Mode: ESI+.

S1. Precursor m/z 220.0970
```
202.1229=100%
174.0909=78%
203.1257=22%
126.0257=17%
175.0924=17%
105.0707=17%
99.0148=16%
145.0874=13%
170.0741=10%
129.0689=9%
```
Composition C12H14NO3+; not identified further. Some main peaks are unassigned, so the spectrum may be mixed. Eluted at 3.4 min.

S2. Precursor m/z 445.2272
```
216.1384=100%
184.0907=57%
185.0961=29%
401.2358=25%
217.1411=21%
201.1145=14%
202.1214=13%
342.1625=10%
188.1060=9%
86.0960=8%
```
Small ions: 86.0960 C5H12N+. Ranked ion formulas (unconfirmed): C23H33N4O3S+ 0.08. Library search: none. Eluted at 3.4 min.

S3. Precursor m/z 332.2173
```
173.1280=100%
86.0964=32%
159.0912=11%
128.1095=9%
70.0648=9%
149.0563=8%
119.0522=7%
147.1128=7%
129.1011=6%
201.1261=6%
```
[M+H]+ of C15H29N3O5; a weak lead is Ser-Ile-Leu, CCC(C)C(NC(=O)C(N)CO)C(=O)NC(CC(C)C)C(=O)O or something close to it. Confidence 0.51. Eluted at 3.3 min.
Possible structures for C15H29N3O5 [M+H]+ (probability): Ser-Ile-Ile, CCC(C)C(NC(=O)C(NC(=O)C(N)CO)C(C)CC)C(=O)O (16%); Ser-Ile-Leu, CCC(C)C(NC(=O)C(N)CO)C(=O)NC(CC(C)C)C(=O)O (10%); Ser-Leu-Leu, CC(C)CC(NC(=O)C(CC(C)C)NC(=O)C(N)CO)C(=O)O (4%); Ser-Leu-Ile, CCC(C)C(NC(=O)C(CC(C)C)NC(=O)C(N)CO)C(=O)O (4%); something else (66%)
Assigned peaks: 70.0648 C4H8N+; 86.0964 C5H12N+; 147.1128 C6H15N2O2+; 149.0563 C4H9N2O4+; 159.0912 C10H11N2+; 173.1280 C8H17N2O2+

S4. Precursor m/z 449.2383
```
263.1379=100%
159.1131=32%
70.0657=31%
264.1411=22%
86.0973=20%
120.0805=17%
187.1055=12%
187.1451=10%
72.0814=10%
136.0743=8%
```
Ion C22H33N4O6+, likely [M+H]+ of C22H32N4O6; structure open. Eluted at 3.3 min.

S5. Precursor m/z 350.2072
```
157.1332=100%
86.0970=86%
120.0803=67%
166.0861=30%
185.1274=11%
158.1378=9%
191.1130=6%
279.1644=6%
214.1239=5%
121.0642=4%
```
Likely Ile-Ala-Phe, CCC(C)C(N)C(=O)NC(C)C(=O)NC(Cc1ccccc1)C(=O)O or a close isomer (C18H27N3O4, [M+H]+). Confidence 0.71. Eluted at 3.5 min.
Possible structures for C18H27N3O4 [M+H]+ (probability): Ile-Ala-Phe, CCC(C)C(N)C(=O)NC(C)C(=O)NC(Cc1ccccc1)C(=O)O (71%); Leu-Ala-Phe, CC(C)CC(N)C(=O)NC(C)C(=O)NC(Cc1ccccc1)C(=O)O (6%); something else (23%)
Assigned peaks: 86.0970 C5H12N+; 120.0803 C8H10N+; 121.0642 C8H9O+; 157.1332 C8H17N2O+; 166.0861 C9H12NO2+

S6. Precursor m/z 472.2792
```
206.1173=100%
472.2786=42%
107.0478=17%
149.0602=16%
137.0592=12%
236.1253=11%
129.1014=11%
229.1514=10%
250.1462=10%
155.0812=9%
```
Ion C26H38N3O5+, likely [M+H]+ of C26H37N3O5; structure open. A better scan would help confirm this. Confidence 0.77. Eluted at 3.3 min.
Possible structures for C26H37N3O5 [M+H]+ (probability): COc1cc(CCC(=O)NCCCCNCCCNC(=O)CCc2ccc(O)cc2)ccc1O (in silico) (15%); something else (85%)
Assigned peaks: 107.0478 C5H5N3+•; 129.1014 C6H13N2O+; 137.0592 C8H9O2+; 149.0602 C9H9O2+; 155.0812 C7H11N2O2+; 206.1173 C12H16NO2+; 472.2786 C26H38N3O5+ precursor

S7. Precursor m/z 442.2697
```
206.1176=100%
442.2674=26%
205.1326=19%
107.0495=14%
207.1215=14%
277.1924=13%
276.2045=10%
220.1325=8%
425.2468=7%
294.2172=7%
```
Ion C25H36N3O4+, likely [M+H]+ of C25H35N3O4; structure open. Class: Phenols. Confidence 0.86. Eluted at 3.3 min.
Possible structures for C25H35N3O4 [M+H]+ (probability): NCCCCN(CCCNC(=O)CCc1ccc(O)cc1)C(=O)CCc1ccc(O)cc1 (in silico) (11%); O=C(CCc1ccc(O)cc1)NCCCCNCCCNC(=O)CCc1ccc(O)cc1 (in silico) (5%); something else (84%)
Assigned peaks: 107.0495 C7H7O+; 206.1176 C12H16NO2+; 220.1325 C13H18NO2+; 294.2172 C16H28N3O2+; 442.2674 C25H36N3O4+ precursor

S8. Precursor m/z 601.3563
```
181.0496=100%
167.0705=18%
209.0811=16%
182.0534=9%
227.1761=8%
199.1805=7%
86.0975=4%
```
Ion formula probably C27H49N6O9+. A better scan would help confirm this. Confidence 0.81. Eluted at 3.5 min.
Assigned peaks: 167.0705 C9H11O3+; 181.0496 C9H9O4+; 199.1805 C11H23N2O+; 209.0811 C11H13O4+; 227.1761 C12H23N2O2+

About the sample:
Species: Acinonyx jubatus
Acquired on: maXis
Preparation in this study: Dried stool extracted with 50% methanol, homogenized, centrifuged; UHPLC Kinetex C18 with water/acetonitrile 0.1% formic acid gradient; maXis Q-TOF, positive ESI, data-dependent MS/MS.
Treatment: Special Beef diet
Health: healthy
Material: feces
Study: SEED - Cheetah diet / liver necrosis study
Keywords: cheetah, liver, diet, food, fecal
Accession: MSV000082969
